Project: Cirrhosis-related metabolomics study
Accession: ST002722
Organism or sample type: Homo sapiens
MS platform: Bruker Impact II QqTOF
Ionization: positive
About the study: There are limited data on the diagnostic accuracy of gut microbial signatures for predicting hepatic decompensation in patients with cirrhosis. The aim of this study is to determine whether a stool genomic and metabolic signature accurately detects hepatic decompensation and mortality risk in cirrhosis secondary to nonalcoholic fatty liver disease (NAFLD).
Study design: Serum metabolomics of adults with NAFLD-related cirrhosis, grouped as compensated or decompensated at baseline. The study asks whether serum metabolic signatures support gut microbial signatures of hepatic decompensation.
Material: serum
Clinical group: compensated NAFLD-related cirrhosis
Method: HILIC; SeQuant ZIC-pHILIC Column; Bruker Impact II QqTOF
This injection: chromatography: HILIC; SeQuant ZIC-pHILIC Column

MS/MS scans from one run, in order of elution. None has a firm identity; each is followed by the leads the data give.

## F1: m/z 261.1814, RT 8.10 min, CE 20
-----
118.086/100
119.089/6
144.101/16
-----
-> Ion C12H25N2O4+, likely [M+H]+ of C12H24N2O4; structure open.
Fragment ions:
m/z 118.086 C5H12NO2+
m/z 144.101 C7H14NO2+

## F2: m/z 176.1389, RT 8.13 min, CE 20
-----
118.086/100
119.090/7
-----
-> The ion is C7H18N3O2+.
Fragment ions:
m/z 118.086 C5H12NO2+ (loss of C2H6N2)
Possible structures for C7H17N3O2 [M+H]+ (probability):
3-[bis(2-hydroxyethyl)amino]propanimidamide, N=C(N)CCN(CCO)CCO (0.12)
not listed (0.88)

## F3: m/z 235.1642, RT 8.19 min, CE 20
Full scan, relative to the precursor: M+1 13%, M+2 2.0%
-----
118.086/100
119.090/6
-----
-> The ion is C10H23N2O4+.
Fragment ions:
m/z 118.086 C5H12NO2+

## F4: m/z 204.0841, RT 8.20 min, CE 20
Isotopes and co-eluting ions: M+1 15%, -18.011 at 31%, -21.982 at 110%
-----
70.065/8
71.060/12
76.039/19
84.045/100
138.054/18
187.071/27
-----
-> The ion is C8H14NO5+. This scan alone may not settle the call.
Fragment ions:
m/z 70.065 C4H8N+
m/z 76.039 C2H6NO2+
m/z 84.045 C4H6NO+
m/z 138.054 C7H8NO2+ (loss of CH6O3)
Possible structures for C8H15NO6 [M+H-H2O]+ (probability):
N-acetylglucosamine, CC(=O)NC1C(O)OC(CO)C(O)C1O (0.26)
N-Acetyl-D-Mannosamine, CC(=O)NC(C=O)C(O)C(O)C(O)CO (0.14)
CC(=O)NC1C(O)C(O)OC(CO)C1O (0.04)
not listed (0.56)

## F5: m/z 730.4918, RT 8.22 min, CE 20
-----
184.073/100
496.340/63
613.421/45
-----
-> Tentatively the lipid PS 33:1 (C39H74NO10P, [M+H-H2O]+).
Fragment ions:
m/z 184.073 C5H15NO4P+
m/z 496.340 C24H51NO7P+
m/z 613.421 C34H62O7P+

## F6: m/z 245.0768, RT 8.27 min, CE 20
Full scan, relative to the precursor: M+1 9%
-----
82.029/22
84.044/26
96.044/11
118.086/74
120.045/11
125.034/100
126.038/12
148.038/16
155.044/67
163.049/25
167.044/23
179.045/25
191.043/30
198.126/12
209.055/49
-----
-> Tentatively Pseudouridine, O=c1[nH]cc(C2OC(CO)C(O)C2O)c(=O)[nH]1 (C9H12N2O6, [M+H]+).
Fragment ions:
m/z 82.029 C4H4NO+
m/z 84.044 C4H6NO+
m/z 96.044 C5H6NO+
m/z 120.045 C7H6NO+
m/z 125.034 C5H5N2O2+
m/z 148.038 C8H6NO2+ (loss of CH7NO4)
m/z 155.044 C6H7N2O3+ (loss of C3H6O3)
m/z 163.049 C8H7N2O2+ (loss of CH6O4)
m/z 167.044 C7H7N2O3+ (loss of C2H6O3)
m/z 179.045 C8H7N2O3+ (loss of CH6O3)
m/z 191.043 C9H7N2O3+ (loss of 3 H2O)
m/z 209.055 C9H9N2O4+ (loss of 2 H2O)
Possible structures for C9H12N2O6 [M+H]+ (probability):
Pseudouridine, O=c1[nH]cc(C2OC(CO)C(O)C2O)c(=O)[nH]1 (0.70)
5-(3,4,5-trihydroxyoxan-2-yl)-1H-pyrimidine-2,4-dione, O=c1[nH]cc(C2OCC(O)C(O)C2O)c(=O)[nH]1 (0.07)
O=C1C=NC(C2OC(CO)C(O)C2O)C(=O)N1 (0.04)
O=c1[nH]cc(C2(O)CC(O)C(CO)O2)c(=O)[nH]1 (0.03)
not listed (0.16)

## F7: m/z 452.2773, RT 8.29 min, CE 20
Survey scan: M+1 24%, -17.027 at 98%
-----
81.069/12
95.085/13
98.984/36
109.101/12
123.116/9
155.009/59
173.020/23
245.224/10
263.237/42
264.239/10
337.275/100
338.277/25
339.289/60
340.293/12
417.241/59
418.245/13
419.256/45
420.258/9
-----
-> Tentative composition C21H43NO7P+.
Fragment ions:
m/z 81.069 C6H9+
m/z 95.085 C7H11+
m/z 98.984 H4O4P+
m/z 109.101 C8H13+
m/z 123.116 C9H15+
m/z 155.009 C3H8O5P+
m/z 173.020 C3H10O6P+
m/z 245.224 C18H29+
m/z 263.237 C18H31O+
m/z 417.241 C21H38O6P+ (loss of H2O + NH3)

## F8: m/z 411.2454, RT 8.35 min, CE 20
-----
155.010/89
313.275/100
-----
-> Probably LPA 16:0, C19H39O7P, as [M+H]+. This scan alone may not settle the call.
Fragment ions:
m/z 155.010 C3H8O5P+
m/z 313.275 C19H37O3+ (loss of H3PO4)

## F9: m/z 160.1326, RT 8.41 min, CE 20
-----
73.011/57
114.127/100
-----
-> The ion is C8H18NO2+. Class: Carboxylic acids and derivatives.
Fragment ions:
m/z 114.127 C7H16N+ (loss of CH2O2)

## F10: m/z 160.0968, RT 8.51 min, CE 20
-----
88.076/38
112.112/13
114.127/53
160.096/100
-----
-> The ion is C7H14NO3+. This scan alone may not settle the call.

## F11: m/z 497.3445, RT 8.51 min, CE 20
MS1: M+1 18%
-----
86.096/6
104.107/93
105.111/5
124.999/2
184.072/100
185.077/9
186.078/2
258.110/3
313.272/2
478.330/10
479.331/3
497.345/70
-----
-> Tentative composition C24H51NO7P+. What was isolated is the M+1 isotope of that ion.

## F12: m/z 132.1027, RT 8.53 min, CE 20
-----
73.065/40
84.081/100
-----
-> Tentative composition C6H14NO2+.
Fragment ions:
m/z 73.065 C4H9O+ (loss of C2H5NO)
m/z 84.081 C5H10N+ (loss of CH4O2)

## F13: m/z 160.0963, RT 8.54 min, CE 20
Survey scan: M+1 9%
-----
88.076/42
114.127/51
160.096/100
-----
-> The ion is C7H14NO3+. This scan alone may not settle the call.

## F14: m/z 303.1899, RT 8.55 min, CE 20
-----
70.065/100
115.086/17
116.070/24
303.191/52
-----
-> Tentatively 9-[[(1S)-4-amino-1-carboxybutyl]amino]-9-oxononanoic acid, NCCCC(NC(=O)CCCCCCCC(=O)O)C(=O)O (C14H26N2O5, [M+H]+).
Fragment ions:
m/z 70.065 C4H8N+
m/z 115.086 C5H11N2O+
m/z 116.070 C5H10NO2+
m/z 303.191 C14H27N2O5+ (precursor)
Possible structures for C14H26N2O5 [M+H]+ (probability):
9-[[(1S)-4-amino-1-carboxybutyl]amino]-9-oxononanoic acid, NCCCC(NC(=O)CCCCCCCC(=O)O)C(=O)O (0.53)
not listed (0.47)

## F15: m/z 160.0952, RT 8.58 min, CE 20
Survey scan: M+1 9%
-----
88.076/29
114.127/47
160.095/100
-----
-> The ion is C7H14NO3+. This scan alone may not settle the call.

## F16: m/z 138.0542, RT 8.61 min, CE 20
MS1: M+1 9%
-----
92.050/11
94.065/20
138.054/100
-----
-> The ion is C7H8NO2+.
Fragment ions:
m/z 92.050 C6H6N+ (loss of CH2O2)
m/z 94.065 C6H8N+ (loss of CO2)
m/z 138.054 C7H8NO2+ (precursor)

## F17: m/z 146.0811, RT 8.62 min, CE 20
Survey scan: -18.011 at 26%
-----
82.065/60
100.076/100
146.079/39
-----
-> Ion C6H12NO3+, likely [M+H]+ of C6H11NO3; structure open.
Fragment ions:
m/z 82.065 C5H8N+ (loss of CH2O2 + H2O)
m/z 100.076 C5H10NO+ (loss of CH2O2)
m/z 146.079 C6H12NO3+ (precursor)
Possible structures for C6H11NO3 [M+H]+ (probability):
CN1CC(O)CC1C(=O)O (0.30)
O=C(O)C1CCC(O)CN1 (0.09)
not listed (0.61)

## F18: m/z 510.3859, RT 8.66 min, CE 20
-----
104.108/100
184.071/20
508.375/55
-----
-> Ion C26H57NO6P+, likely [M+H]+ of C26H56NO6P; structure open. Class: Glycerophospholipids.
Fragment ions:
m/z 104.108 C5H14NO+
m/z 184.071 C5H15NO4P+

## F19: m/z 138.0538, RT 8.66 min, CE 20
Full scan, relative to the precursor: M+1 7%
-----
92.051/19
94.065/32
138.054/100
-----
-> The ion is C7H8NO2+.
Fragment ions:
m/z 92.051 C6H6N+ (loss of CH2O2)
m/z 94.065 C6H8N+ (loss of CO2)
m/z 138.054 C7H8NO2+ (precursor)

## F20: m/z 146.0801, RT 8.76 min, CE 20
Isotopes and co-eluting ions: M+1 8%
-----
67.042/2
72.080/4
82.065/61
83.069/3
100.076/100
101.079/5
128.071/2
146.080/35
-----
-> Ion C6H12NO3+, likely [M+H]+ of C6H11NO3; structure open. This scan alone may not settle the call.
Fragment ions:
m/z 82.065 C5H8N+ (loss of CH2O2 + H2O)
m/z 100.076 C5H10NO+ (loss of CH2O2)
m/z 146.080 C6H12NO3+ (precursor)
Possible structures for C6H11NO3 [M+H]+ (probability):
CN1CC(O)CC1C(=O)O (0.27)
O=C(O)C1CCC(O)CN1 (0.08)
not listed (0.65)

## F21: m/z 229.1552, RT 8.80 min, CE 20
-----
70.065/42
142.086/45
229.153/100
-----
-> Tentative composition C11H21N2O3+.
Fragment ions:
m/z 70.065 C4H8N+
m/z 142.086 C7H12NO2+ (loss of C4H9NO)
m/z 229.153 C11H21N2O3+ (precursor)

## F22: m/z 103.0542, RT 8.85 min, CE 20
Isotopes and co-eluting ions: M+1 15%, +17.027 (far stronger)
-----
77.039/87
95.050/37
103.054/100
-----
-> The ion is C8H7+.
Fragment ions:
m/z 77.039 C6H5+ (loss of C2H2)
m/z 103.054 C8H7+ (precursor)

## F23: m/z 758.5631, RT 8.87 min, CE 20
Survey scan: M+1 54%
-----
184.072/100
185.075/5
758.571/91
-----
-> Probably PC 34:2, C42H80NO8P, as [M+H]+. This scan alone may not settle the call.
Fragment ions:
m/z 184.072 C5H15NO4P+
m/z 758.571 C42H81NO8P+ (precursor)

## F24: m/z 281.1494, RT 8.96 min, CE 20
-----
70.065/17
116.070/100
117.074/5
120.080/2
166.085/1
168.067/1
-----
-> Tentative composition C14H21N2O4+. This spectrum alone may not be enough to confirm it.
Fragment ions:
m/z 70.065 C4H8N+
m/z 116.070 C5H10NO2+
Possible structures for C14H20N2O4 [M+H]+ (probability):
COC(=O)C(Cc1ccccc1)NC(=O)C(N)C(C)O (in silico) (0.15)
not listed (0.85)

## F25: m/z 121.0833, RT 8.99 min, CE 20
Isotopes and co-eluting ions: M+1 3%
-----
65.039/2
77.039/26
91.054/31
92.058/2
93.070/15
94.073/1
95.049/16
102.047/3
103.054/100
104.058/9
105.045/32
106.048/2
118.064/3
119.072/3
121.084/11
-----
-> Tentative composition C8H10N+. What was isolated is the M+1 isotope of that ion.
